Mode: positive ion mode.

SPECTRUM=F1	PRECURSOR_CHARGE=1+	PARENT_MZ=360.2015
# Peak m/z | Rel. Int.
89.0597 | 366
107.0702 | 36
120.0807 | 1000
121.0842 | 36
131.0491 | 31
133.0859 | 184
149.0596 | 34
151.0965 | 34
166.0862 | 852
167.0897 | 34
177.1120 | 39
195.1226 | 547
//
Formula candidates: C17H30NO7+ (score 0.88, explains 88%). Assuming C17H30NO7+: fragments: 195.1226 C8H19O5+, 166.0862 C9H12NO2+, 89.0597 C4H9O2+. Retention 0.5 min.

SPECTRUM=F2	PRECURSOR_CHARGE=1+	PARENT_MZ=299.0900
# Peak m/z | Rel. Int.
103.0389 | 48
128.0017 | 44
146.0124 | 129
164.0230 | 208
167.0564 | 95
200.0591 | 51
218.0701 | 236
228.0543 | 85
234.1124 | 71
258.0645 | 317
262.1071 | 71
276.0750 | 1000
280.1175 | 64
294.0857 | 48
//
Reads as metal adduct ion. Retention 0.5 min.

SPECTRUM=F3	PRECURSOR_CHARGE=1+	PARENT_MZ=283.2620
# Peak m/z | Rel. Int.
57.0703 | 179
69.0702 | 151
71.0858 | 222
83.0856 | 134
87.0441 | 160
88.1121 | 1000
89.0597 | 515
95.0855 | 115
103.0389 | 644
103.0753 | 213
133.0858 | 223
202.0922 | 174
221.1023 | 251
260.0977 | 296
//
Ion formula probably C18H35O2+. A better scan would help confirm this. Some main peaks are unassigned, so the spectrum may be mixed. Retention 0.5 min.

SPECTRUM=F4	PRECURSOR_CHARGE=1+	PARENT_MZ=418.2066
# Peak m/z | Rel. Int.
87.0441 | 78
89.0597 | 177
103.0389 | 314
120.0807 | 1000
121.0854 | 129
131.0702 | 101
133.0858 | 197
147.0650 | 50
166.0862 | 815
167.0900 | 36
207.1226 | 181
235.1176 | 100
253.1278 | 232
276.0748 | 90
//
Formula candidates: C19H32NO9+ (score 0.80, explains 89%). Top candidate: [M+NH4]+ of C19H28O9. Assuming C19H32NO9+: fragment formulas: 253.1278 C10H21O7+, 166.0862 C9H12NO2+, 103.0389 C4H7O3+. Retention 0.5 min.

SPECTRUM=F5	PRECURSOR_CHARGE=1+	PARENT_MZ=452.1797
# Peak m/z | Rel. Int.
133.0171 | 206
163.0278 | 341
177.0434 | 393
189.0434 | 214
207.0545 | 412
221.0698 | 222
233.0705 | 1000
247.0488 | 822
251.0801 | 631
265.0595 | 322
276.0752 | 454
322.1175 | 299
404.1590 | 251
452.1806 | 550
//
Reads as metal adduct ion. Retention 0.5 min.

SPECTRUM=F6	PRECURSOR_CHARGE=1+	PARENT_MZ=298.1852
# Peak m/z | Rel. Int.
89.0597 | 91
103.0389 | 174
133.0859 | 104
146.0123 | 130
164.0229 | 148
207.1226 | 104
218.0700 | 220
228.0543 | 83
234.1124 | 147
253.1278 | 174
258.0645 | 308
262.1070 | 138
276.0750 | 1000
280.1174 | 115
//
Losses from the precursor: C2H7N to 253.1278, C3H9NO2 to 207.1226. The ion is C12H28NO7+. A better scan would help confirm this. Some main peaks are unassigned, so the spectrum may be mixed. Retention 0.5 min.

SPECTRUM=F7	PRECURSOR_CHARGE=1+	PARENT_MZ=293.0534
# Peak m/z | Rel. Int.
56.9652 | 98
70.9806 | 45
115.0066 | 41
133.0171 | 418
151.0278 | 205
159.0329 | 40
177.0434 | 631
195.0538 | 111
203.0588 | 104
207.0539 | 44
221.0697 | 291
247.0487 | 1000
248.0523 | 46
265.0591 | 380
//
Likely calcium adduct ion: CaC9H17O8+. Retention 0.5 min.

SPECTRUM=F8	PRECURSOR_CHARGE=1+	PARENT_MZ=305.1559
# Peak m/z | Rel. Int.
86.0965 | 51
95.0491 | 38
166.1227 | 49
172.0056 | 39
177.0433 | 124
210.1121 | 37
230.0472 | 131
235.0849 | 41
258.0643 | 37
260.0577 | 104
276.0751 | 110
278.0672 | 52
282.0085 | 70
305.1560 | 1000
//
Small ions: 95.0491 C6H7O+, 86.0965 C5H12N+. Retention 0.5 min.

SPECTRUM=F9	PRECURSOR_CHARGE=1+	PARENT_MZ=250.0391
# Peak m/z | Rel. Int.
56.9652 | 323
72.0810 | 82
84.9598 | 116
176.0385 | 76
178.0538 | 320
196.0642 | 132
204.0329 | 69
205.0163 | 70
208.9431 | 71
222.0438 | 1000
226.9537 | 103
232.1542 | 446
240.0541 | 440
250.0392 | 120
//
Likely calcium adduct ion: CaC10H12NO4+. Retention 0.5 min.

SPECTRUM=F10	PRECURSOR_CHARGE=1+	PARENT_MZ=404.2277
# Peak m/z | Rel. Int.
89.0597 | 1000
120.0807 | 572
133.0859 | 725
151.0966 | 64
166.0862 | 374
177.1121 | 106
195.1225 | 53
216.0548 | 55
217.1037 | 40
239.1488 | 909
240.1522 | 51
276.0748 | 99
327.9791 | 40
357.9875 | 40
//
Formula candidates: C19H34NO8+ (score 0.60, explains 72%). Top candidate: [M+NH4]+ of C19H30O8. Assuming C19H34NO8+: assigned ions: 239.1488 C10H23O6+, 166.0862 C9H12NO2+, 89.0597 C4H9O2+. Retention 0.5 min.

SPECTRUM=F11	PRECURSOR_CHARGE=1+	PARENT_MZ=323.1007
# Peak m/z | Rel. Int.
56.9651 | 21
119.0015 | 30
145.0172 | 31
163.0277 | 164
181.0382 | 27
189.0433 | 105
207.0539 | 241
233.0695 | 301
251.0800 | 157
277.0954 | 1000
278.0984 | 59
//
Reads as metal adduct ion. Retention 0.6 min.

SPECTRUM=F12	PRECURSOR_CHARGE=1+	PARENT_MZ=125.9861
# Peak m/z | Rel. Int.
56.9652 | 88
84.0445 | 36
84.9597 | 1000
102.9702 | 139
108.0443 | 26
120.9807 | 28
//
Likely calcium adduct ion: CaC3H4NO2+. Retention 0.6 min.

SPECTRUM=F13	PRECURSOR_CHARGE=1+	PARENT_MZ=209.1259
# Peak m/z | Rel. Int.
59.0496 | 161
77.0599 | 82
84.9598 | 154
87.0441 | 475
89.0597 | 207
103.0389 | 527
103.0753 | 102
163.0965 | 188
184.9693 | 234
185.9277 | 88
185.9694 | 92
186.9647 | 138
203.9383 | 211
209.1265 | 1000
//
[M+Na]+ of C9H18N2O2, probably N-(5-acetamidopentyl)acetamide, CC(=O)NCCCCCNC(C)=O. Likely class: Carboxylic acids and derivatives. Another ion of the same compound would help confirm this. Retention 0.6 min.

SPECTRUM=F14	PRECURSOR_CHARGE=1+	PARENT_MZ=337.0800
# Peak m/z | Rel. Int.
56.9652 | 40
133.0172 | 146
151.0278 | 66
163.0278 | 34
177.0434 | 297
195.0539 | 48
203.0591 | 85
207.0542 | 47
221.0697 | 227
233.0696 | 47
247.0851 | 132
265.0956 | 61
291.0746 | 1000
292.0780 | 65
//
Reads as metal adduct ion. Retention 0.6 min.

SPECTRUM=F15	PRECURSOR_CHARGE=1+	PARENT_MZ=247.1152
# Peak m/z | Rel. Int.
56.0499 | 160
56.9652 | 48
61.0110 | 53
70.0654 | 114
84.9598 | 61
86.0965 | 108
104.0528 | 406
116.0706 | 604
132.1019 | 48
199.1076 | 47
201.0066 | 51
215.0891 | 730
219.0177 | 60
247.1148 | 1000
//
Losses from the precursor: CH4O to 215.0891. Small ions: 116.0706 C5H10NO2+, 70.0654 C4H8N+, 56.0499 C3H6N+. Retention 0.6 min.

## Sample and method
Sample origin: Homo sapiens
Instrument: Q Exactive
Study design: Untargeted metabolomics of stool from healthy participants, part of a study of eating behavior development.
Sample metadata: material: stool; clinical group: healthy; extract: ethanol-water (9:1); method: C18 RP-UHPLC, Q Exactive, positive mode
Project: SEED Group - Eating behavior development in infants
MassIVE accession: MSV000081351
